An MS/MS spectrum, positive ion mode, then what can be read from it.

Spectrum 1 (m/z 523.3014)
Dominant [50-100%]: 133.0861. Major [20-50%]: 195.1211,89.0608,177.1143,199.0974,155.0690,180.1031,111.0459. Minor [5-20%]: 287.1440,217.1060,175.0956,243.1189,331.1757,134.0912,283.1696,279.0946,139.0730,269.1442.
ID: Fragments with one fitting formula: 89.0608 C4H9O2+. Possible markers: 89.0608 (polyethylene glycol unit). Retention 3.8 min.

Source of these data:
Organisms in the study include: Homo sapiens, Bacteria
Mass spectrometer: Orbitrap Fusion
Preparation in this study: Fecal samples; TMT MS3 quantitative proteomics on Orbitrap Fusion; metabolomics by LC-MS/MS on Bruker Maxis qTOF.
Study: UC Severity Multiomics MSV000082094
Keywords: Ulcerative Colitis, Metaproteomics, Quantitative Proteomics
